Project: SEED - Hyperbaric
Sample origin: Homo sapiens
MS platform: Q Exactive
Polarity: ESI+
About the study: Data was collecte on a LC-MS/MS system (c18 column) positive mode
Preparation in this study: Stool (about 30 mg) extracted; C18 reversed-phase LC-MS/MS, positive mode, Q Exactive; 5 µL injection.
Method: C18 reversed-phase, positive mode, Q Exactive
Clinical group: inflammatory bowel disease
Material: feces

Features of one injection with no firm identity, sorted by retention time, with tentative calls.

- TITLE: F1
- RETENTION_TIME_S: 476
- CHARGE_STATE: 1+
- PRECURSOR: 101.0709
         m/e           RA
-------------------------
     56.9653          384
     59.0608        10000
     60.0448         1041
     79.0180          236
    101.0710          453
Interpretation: C4H9N2O+; most likely C4H8N2O as [M+H]+. No structure assigned. Likely class: Carboxylic acids and derivatives.
Annotated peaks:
- 59.0608: C2H7N2+
- 60.0448: C2H6NO+
- 101.0710: C4H9N2O+ (precursor)
Candidates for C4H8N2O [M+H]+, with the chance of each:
- N-(1-aminoethylidene)acetamide, CC(=O)N=C(C)N: 20%
- N-(methyliminomethyl)acetamide, CN=CNC(C)=O: 5%
- none of these: 75%

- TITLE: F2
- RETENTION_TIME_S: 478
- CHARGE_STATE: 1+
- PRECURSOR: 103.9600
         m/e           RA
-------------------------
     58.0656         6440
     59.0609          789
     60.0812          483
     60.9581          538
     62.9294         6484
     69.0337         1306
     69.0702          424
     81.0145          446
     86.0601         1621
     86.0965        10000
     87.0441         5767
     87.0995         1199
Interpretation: Not annotated.

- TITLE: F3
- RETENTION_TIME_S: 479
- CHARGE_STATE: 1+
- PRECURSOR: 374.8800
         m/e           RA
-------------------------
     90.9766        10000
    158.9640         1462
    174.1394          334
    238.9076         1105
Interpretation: Likely inorganic or metal-containing ion.

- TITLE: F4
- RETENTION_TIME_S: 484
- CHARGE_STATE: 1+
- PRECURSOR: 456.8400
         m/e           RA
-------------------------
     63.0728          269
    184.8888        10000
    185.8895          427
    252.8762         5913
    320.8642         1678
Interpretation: Likely inorganic or metal-containing ion.

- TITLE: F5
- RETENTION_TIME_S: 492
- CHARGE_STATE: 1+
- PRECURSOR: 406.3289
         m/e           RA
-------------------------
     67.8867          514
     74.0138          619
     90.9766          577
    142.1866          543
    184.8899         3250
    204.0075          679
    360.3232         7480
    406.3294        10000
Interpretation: Tentative composition C23H45NNaO3+. This scan alone may not settle the call.
Annotated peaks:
- 360.3232: C22H43NNaO+
- 406.3294: C23H45NNaO3+ (precursor)
Candidates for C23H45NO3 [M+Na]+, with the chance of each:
- 11-(dodecanoylamino)undecanoic acid, CCCCCCCCCCCC(=O)NCCCCCCCCCCC(=O)O: 5%
- Serinolamide A, CCCCCCCCCCCCCC=CCCC(=O)N(C)C(CO)COC: 3%
- none of these: 92%

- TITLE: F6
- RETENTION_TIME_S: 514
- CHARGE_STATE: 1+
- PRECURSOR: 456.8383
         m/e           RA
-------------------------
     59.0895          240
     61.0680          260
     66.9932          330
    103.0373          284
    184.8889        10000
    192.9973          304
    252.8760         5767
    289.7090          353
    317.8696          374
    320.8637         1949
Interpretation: Likely inorganic or metal-containing ion.

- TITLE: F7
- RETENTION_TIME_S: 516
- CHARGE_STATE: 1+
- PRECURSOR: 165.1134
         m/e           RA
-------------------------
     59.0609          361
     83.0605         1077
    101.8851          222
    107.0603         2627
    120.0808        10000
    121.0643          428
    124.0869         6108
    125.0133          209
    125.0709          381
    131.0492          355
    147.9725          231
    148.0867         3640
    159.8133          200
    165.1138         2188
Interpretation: The ion is C8H13N4+.
Annotated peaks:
- 83.0605: C4H7N2+
- 107.0603: C6H7N2+
- 124.0869: C6H10N3+
- 148.0867: C8H10N3+
- 165.1138: C8H13N4+ (precursor)

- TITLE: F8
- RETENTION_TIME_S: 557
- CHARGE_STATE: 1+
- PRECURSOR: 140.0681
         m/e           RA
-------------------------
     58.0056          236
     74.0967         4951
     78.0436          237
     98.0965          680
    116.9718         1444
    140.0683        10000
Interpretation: Not annotated.
